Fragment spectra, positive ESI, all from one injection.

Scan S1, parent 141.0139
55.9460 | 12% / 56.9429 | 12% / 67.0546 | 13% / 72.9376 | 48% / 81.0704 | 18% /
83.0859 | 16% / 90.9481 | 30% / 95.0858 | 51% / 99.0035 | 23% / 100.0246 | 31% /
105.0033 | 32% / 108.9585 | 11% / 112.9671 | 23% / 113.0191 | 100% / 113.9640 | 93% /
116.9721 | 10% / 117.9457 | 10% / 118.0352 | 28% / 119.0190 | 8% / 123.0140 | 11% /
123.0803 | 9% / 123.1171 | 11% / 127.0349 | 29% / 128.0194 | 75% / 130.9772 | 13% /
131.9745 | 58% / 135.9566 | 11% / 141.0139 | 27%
Reads as inorganic or metal-containing ion. This scan alone may not settle the call. (p = 0.78). RT = 833 s

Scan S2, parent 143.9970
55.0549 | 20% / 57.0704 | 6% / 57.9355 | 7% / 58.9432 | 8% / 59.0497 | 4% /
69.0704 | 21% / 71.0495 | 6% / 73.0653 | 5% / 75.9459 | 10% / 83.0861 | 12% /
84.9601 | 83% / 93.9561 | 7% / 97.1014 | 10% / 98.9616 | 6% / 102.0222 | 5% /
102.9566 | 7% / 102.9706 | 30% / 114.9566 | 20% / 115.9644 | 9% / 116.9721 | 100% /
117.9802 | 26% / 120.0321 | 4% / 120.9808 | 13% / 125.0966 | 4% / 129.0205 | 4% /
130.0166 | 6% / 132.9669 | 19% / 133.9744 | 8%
Reads as inorganic or metal-containing ion. (p = 0.80). RT = 833 s

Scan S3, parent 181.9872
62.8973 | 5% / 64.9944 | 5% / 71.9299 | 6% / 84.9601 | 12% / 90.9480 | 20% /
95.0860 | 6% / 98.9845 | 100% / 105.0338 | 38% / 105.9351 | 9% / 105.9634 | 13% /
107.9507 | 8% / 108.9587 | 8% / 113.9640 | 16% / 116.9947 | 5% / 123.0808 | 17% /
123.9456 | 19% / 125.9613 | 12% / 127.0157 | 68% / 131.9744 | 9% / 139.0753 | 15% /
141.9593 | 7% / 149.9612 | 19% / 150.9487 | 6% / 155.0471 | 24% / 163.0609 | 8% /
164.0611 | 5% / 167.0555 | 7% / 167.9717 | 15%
Reads as inorganic or metal-containing ion. (p = 0.80). RT = 825 s

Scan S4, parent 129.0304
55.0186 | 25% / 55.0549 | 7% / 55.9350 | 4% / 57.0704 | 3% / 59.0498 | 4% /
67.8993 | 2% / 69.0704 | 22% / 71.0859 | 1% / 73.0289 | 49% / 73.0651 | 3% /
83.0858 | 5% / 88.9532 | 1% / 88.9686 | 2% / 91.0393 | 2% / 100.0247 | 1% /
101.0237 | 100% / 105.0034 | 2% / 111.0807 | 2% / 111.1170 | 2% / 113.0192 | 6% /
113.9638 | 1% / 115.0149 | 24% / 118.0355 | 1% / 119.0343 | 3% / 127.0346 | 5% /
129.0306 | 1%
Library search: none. No formula scored well. Small ions: 101.0237 C4H5O3+, 73.0289 C3H5O2+, 55.0186 C3H3O+. RT = 833 s

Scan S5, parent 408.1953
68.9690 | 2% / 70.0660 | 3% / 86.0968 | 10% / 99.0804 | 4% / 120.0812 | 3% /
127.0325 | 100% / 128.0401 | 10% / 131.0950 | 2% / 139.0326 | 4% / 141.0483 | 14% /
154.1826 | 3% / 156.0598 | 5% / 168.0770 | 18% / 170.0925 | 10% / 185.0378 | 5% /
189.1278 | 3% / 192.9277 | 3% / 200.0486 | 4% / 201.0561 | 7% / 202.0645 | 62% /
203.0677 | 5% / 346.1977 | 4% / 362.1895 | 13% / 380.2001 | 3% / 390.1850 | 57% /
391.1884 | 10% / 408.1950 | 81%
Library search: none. Tentative formulas, best first: C20H30N3O4S+ (86% of fragment height). If right, neutral C20H29N3O4S, [M+H]+. Assuming C20H30N3O4S+: fragment formulas: 390.1850 C20H28N3O3S+, 362.1895 C19H28N3O2S+, 202.0645 C7H12N3O2S+, 200.0486 C7H10N3O2S+, 185.0378 C7H9N2O2S+, 170.0925 C7H12N3O2+, 168.0770 C7H10N3O2+, 156.0598 C6H10N3S+, 141.0483 C6H9N2S+, 139.0326 C6H7N2S+, 127.0325 C5H7N2S+, 99.0804 C6H11O+, 86.0968 C5H12N+. Losses from the precursor: H2O to 390.1850, CH2O2 to 362.1895. RT = 818 s

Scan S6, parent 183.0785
67.9342 | 7% / 72.9376 | 3% / 81.0338 | 4% <C5H5O+> / 81.0702 | 3% / 84.9602 | 3% /
90.9481 | 5% / 93.0697 | 2% / 95.0487 | 3% / 95.0856 | 7% / 98.9844 | 100% <H4O4P+> /
105.0337 | 68% / 105.8699 | 2% / 113.9637 | 15% / 116.9947 | 4% / 123.0806 | 6% /
123.9454 | 3% / 127.0155 | 74% <C2H8O4P+> / 131.9743 | 8% / 137.0960 | 3% / 141.9589 | 4% /
155.0467 | 31% <C4H12O4P+> / 159.9692 | 11% / 165.0916 | 4% / 176.8662 | 2% / 183.0800 | 35% <C6H16O4P+ (precursor)>
Likely Triethyl phosphate, CCOP(=O)(OCC)OCC (C6H15O4P, [M+H]+). This scan alone may not settle the call. (p = 0.82). RT = 841 s.
Possible structures for C6H15O4P [M+H]+ (probability): Triethyl phosphate, CCOP(=O)(OCC)OCC 0.82 | none of these 0.18

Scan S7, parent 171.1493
55.0548 | 3% <C4H7+> / 56.9656 | 1% / 57.0705 | 1% / 69.0703 | 6% <C5H9+> / 71.0496 | 1% /
71.0862 | 1% / 72.0449 | 24% <C3H6NO+> / 83.0859 | 9% <C6H11+> / 84.9601 | 7% / 89.0713 | 54% <C3H9N2O+> /
90.0742 | 1% / 93.0703 | 1% / 95.0857 | 1% / 97.0651 | 2% / 97.1014 | 2% <C7H13+> /
102.9704 | 1% / 107.0859 | 2% / 111.0806 | 2% <C7H11O+> / 121.9501 | 1% / 125.0603 | 1% /
125.0964 | 1% / 125.1324 | 2% / 126.9551 | 2% / 135.1168 | 2% / 144.9655 | 1% /
153.1272 | 1% / 155.9961 | 1% / 171.1492 | 100% <C9H19N2O+ (precursor)>
Tentatively 3-Cyclohexyl-1,1-dimethylurea, CN(C)C(=O)NC1CCCCC1 (C9H18N2O, [M+H]+). (p = 0.62). RT = 830 s.
Possible structures for C9H18N2O [M+H]+ (probability): 3-Cyclohexyl-1,1-dimethylurea, CN(C)C(=O)NC1CCCCC1 0.62 | none of these 0.38

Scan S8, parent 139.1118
55.0549 | 15% <C4H7+> / 57.0339 | 5% <C3H5O+> / 69.0340 | 41% <C4H5O+> / 69.0705 | 29% <C5H9+> / 79.0545 | 18% <C6H7+> /
81.0704 | 7% <C6H9+> / 82.0734 | 9% / 83.0496 | 59% <C5H7O+> / 83.0859 | 9% <C6H11+> / 88.9529 | 19% /
93.0703 | 33% <C7H9+> / 95.0859 | 14% <C7H11+> / 97.0652 | 19% <C6H9O+> / 106.9632 | 6% / 111.0236 | 17% /
111.9684 | 8% / 116.9719 | 12% / 121.0285 | 89% / 121.1013 | 21% <C9H13+> / 122.0320 | 8% /
125.0392 | 30% / 139.1118 | 100% <C9H15O+ (precursor)>
Composition C9H15O+; not identified further. (p = 1.00). RT = 832 s

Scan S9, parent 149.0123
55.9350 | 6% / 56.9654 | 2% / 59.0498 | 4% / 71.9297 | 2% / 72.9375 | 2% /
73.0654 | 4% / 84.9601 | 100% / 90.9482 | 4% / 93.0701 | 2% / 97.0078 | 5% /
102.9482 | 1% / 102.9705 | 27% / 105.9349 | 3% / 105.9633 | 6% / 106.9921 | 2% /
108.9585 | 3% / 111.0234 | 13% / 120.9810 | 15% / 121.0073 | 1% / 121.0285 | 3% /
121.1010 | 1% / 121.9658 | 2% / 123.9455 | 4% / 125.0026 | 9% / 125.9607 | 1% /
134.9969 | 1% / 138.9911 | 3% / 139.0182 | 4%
Probably not a sample metabolite as such: calcium adduct ion, CaC3H9O4+. (p = 0.72). RT = 818 s

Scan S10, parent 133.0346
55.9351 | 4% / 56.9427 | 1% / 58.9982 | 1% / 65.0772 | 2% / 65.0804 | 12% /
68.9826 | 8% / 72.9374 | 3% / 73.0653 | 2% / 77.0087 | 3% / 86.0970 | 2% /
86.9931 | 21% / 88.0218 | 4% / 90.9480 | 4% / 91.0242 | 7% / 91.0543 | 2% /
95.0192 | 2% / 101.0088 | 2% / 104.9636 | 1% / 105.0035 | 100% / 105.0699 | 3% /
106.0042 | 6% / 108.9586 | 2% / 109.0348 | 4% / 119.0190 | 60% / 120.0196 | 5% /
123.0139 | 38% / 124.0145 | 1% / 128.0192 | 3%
Probably not a sample metabolite as such: magnesium adduct ion, MgC3H9O4+. (p = 0.97). RT = 824 s

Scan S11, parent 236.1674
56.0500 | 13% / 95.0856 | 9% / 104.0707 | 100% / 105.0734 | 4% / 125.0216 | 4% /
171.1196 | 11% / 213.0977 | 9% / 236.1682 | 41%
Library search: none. Tentative formulas, best first: C11H26NO2S+ (69% of fragment height). If right, neutral C11H25NO2S, [M+H]+. Assuming C11H26NO2S+: fragments: 171.1196 C10H19S+, 104.0707 C4H10NO2+, 95.0856 C7H11+, 56.0500 C3H6N+. RT = 816 s

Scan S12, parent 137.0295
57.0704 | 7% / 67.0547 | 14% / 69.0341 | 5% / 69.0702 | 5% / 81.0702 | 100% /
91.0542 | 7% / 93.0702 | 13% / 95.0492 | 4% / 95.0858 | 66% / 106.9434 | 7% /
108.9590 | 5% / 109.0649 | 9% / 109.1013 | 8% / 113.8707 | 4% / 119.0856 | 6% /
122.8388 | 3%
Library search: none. No formula scored well. Small ions: 91.0542 C7H7+. RT = 822 s

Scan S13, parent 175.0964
55.0184 | 2% / 73.0289 | 4% / 74.9380 | 2% / 84.9599 | 7% / 101.0235 | 100% <C4H5O3+> /
102.9704 | 2% / 114.9565 | 6% / 115.0390 | 1% / 115.9644 | 4% / 116.9723 | 4% /
117.9799 | 10% / 119.0343 | 2% / 120.9811 | 2% / 129.0546 | 62% <C6H9O3+> / 130.0578 | 2% /
132.0808 | 2% / 132.9666 | 6% / 133.9745 | 3% / 135.9905 | 1% / 154.1460 | 1% /
161.9697 | 2% / 165.0066 | 2%
Tentatively Diethyl succinate, CCOC(=O)CCC(=O)OCC (C8H14O4, [M+H]+). (p = 0.61). RT = 835 s.
Possible structures for C8H14O4 [M+H]+ (probability): Diethyl succinate, CCOC(=O)CCC(=O)OCC 0.61 | none of these 0.39

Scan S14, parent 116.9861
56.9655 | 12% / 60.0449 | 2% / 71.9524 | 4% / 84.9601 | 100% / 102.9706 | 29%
Reads as inorganic or metal-containing ion. (p = 0.80). RT = 842 s

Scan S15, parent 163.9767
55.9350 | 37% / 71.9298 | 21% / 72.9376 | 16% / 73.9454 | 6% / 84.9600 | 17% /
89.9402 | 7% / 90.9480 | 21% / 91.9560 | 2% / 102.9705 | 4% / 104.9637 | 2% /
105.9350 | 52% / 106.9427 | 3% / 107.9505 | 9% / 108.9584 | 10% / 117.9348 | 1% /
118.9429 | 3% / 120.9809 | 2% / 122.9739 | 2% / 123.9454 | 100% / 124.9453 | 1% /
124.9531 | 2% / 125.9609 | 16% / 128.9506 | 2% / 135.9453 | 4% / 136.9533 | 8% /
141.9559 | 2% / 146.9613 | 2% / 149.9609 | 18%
Reads as inorganic or metal-containing ion. (p = 0.80). RT = 840 s

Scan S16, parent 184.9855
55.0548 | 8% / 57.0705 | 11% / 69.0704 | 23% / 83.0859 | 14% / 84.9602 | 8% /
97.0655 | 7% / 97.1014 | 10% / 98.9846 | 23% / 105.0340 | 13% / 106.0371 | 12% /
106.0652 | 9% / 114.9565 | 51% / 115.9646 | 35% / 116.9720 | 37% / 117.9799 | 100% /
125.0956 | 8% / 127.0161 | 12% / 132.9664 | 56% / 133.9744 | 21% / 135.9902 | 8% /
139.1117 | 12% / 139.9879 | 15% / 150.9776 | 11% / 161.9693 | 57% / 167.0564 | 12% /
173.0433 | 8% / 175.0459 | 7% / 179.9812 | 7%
Reads as inorganic or metal-containing ion. (p = 0.80). RT = 835 s

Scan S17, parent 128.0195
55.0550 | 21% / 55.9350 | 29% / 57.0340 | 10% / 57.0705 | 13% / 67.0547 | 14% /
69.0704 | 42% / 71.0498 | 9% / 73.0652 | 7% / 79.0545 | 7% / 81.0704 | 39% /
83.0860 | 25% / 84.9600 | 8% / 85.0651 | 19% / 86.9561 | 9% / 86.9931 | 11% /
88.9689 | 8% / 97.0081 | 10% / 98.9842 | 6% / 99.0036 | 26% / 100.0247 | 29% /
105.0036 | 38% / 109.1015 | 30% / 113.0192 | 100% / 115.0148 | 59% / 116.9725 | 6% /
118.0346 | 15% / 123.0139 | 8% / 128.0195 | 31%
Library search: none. No formula scored well. Losses from the precursor: CO to 100.0247. RT = 827 s

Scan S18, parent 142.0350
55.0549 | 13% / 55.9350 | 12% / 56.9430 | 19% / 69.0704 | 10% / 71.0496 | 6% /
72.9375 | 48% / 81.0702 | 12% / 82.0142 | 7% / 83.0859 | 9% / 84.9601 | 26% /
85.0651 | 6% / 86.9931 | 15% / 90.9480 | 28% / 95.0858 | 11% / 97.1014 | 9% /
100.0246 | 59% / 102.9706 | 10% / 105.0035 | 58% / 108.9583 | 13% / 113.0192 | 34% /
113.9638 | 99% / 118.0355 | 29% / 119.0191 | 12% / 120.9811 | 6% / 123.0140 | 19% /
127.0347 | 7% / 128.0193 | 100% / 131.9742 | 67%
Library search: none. No formula scored well. Losses from the precursor: C2H2O to 100.0246. RT = 841 s

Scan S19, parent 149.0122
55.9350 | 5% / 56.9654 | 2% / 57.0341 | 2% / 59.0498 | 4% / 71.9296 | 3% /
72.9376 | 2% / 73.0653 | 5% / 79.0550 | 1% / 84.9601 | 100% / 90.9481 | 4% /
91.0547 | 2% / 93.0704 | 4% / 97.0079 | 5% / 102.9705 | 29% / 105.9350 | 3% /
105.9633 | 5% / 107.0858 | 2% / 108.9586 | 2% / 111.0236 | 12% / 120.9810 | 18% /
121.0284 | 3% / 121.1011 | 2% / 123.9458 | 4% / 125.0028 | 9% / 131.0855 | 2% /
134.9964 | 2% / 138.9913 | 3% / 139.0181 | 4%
Probably not a sample metabolite as such: calcium adduct ion, CaC3H9O4+. (p = 0.72). RT = 838 s

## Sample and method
Source: Pavona decussata
Mass spectrometer: ThermoTM Q-ExactiveTM mass spectrometer
Preparation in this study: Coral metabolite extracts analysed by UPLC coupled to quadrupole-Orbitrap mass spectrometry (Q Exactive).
Material: coral
Title: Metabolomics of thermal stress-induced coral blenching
